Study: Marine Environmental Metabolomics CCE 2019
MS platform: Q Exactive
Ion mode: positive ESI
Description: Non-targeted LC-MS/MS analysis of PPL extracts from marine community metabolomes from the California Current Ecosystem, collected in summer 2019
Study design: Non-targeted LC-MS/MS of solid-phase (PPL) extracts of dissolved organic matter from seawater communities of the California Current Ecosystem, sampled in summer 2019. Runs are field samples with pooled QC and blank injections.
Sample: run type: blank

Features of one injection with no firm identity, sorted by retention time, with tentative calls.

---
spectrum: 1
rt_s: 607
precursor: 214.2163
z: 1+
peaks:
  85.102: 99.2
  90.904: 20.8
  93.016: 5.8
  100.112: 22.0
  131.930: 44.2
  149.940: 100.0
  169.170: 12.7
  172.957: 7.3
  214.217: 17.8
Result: Likely formula C13H27NO ([M+H]+, ion C13H28NO+). Much of the strong signal is not assigned to this ion.

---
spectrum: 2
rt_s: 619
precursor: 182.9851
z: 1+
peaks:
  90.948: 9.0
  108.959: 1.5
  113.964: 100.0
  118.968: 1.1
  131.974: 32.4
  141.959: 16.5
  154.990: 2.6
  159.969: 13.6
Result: Reads as inorganic or metal-containing ion.

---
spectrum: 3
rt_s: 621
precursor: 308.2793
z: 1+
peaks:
  80.948: 2.3
  85.102: 21.9  # C6H13+
  89.060: 100.0
  90.978: 1.8
  99.117: 1.6
  101.855: 1.1
  107.071: 5.6  # C4H11O3+
  133.086: 30.2
  151.097: 77.8  # C6H15O4+
  158.932: 1.3
  188.808: 1.5
  229.216: 3.9
  291.253: 25.7
  291.284: 2.2
  295.084: 1.3
Result: [M+NH4]+ of C16H34O4; a weak lead is 2-[2-(2-decoxyethoxy)ethoxy]ethanol, CCCCCCCCCCOCCOCCOCCO or something close to it. Likely class: Organooxygen compounds.
Ranked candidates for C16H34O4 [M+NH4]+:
  2-[2-(2-decoxyethoxy)ethoxy]ethanol, CCCCCCCCCCOCCOCCOCCO 0.56
  2-[2-[2-(8-methylnonoxy)ethoxy]ethoxy]ethanol, CC(C)CCCCCCCOCCOCCOCCO 0.11
  not listed 0.33

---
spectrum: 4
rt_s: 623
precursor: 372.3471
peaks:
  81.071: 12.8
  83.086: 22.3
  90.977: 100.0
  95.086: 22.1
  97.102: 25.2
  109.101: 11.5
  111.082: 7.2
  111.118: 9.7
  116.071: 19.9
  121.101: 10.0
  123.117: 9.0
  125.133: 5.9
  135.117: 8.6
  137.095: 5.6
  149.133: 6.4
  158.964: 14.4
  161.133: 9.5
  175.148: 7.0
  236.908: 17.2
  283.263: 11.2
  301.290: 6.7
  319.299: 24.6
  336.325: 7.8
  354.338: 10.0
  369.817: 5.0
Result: The ion is C22H46NO3+. A better scan would help confirm this.

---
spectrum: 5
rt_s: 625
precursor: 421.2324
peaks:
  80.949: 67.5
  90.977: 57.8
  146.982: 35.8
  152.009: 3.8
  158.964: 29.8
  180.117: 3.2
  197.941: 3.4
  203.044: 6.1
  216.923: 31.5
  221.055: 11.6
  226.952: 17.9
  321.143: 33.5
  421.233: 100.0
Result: The ion is C18H39NaO7P+. Much of the strong signal is not assigned to this ion.

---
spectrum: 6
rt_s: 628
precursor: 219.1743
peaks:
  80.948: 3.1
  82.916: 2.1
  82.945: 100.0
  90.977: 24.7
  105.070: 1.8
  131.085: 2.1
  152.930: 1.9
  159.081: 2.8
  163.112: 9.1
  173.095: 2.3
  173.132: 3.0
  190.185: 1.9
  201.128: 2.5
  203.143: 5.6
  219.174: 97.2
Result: The ion is C15H23O+. Much of the strong signal is not assigned to this ion.

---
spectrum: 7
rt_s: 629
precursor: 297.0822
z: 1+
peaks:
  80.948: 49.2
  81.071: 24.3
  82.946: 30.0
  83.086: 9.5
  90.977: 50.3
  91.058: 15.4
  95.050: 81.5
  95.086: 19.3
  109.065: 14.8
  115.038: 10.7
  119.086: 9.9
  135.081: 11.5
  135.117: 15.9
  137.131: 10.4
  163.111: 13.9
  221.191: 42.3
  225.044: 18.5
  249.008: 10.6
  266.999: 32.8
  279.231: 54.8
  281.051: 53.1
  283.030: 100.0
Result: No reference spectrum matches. No formula scored well. Low-mass fragments fit 95.086 C7H11+, 95.050 C6H7O+, 83.086 C6H11+, 81.071 C6H9+.

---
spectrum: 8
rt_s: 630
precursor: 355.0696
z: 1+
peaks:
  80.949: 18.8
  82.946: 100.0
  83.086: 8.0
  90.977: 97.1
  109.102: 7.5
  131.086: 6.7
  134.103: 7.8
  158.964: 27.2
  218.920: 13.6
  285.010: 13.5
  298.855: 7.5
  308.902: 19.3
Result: Reads as inorganic or metal-containing ion.

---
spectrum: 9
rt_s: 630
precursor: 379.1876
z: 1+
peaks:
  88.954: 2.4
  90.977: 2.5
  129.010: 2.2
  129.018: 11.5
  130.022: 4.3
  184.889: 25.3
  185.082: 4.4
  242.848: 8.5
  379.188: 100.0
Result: Ion formula probably C22H28NaO4+. A better scan would help confirm this.

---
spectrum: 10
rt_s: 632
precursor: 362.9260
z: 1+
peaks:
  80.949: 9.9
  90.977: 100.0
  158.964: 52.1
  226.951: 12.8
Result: Probably not a sample metabolite as such: salt cluster ion, C5H5O10Na6+.

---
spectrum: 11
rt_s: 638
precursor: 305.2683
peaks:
  85.102: 19.1  # C6H13+
  89.060: 100.0
  90.977: 45.2
  95.915: 2.1
  99.117: 2.1
  107.071: 4.9  # C4H11O3+
  133.086: 20.2
  144.060: 1.9
  151.097: 25.0  # C6H15O4+
Result: [M+H]+ of C17H36O4; a weak lead is 2-[2-(2-undecoxyethoxy)ethoxy]ethanol, CCCCCCCCCCCOCCOCCOCCO or something close to it.
Ranked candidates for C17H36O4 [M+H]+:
  2-[2-(2-undecoxyethoxy)ethoxy]ethanol, CCCCCCCCCCCOCCOCCOCCO 0.44
  2-[2-[2-(8-methyldecoxy)ethoxy]ethoxy]ethanol, CCC(C)CCCCCCCOCCOCCOCCO 0.04
  2-[2-[2-(2-methyldecoxy)ethoxy]ethoxy]ethanol, CCCCCCCCC(C)COCCOCCOCCO 0.03
  not listed 0.49

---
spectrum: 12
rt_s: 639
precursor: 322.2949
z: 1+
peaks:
  85.102: 19.5  # C6H13+
  89.060: 100.0
  97.102: 1.8
  99.118: 1.5
  107.071: 5.5  # C4H11O3+
  133.086: 25.8
  151.096: 66.6  # C6H15O4+
  185.889: 2.2
  243.233: 2.0
  305.268: 20.2
Result: [M+NH4]+ of C17H36O4; a weak lead is 2-[2-(2-undecoxyethoxy)ethoxy]ethanol, CCCCCCCCCCCOCCOCCOCCO or something close to it. Likely class: Organooxygen compounds.
Ranked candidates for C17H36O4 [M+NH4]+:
  2-[2-(2-undecoxyethoxy)ethoxy]ethanol, CCCCCCCCCCCOCCOCCOCCO 0.69
  2-[2-[2-(9-methyldecoxy)ethoxy]ethoxy]ethanol, CC(C)CCCCCCCCOCCOCCOCCO 0.07
  not listed 0.24

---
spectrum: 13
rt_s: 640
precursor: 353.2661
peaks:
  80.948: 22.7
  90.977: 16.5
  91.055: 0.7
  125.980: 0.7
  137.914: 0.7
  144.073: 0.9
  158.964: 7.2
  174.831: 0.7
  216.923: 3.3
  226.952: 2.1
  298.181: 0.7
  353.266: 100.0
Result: The ion is C19H38NaO4+. Another ion of the same compound would help confirm this.

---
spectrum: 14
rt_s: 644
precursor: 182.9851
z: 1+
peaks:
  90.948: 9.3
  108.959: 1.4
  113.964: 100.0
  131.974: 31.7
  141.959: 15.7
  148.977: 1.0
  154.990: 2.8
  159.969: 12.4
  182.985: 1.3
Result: Reads as inorganic or metal-containing ion.

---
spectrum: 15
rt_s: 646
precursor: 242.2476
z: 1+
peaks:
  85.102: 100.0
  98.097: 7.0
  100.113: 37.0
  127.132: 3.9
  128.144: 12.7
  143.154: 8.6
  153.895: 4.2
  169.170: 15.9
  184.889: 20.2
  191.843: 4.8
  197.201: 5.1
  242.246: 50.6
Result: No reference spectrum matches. Formula candidates: C15H32NO+ 0.69. The first would be C15H31NO as [M+H]+. If C15H32NO+: fragments: 128.144 C8H18N+, 100.113 C6H14N+, 98.097 C6H12N+, 85.102 C6H13+.

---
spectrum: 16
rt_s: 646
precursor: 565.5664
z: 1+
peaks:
  103.120: 1.3
  183.088: 1.7
  260.159: 1.6
  281.295: 28.1  # C18H37N2+
  282.279: 92.5  # C18H36NO+
  299.306: 14.4  # C18H39N2O+
  309.326: 26.3
  310.310: 100.0  # C20H40NO+
  327.336: 21.3
  352.107: 1.9
  565.566: 10.1  # C36H73N2O2+ precursor
Result: [M+H]+ of C36H72N2O2; probably N-[2-(hexadecanoylamino)ethyl]octadecanamide, CCCCCCCCCCCCCCCCCC(=O)NCCNC(=O)CCCCCCCCCCCCCCC or a near isomer. Likely class: Fatty Acyls.
Ranked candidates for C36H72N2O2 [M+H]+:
  N-[2-(hexadecanoylamino)ethyl]octadecanamide, CCCCCCCCCCCCCCCCCC(=O)NCCNC(=O)CCCCCCCCCCCCCCC 0.73
  not listed 0.27
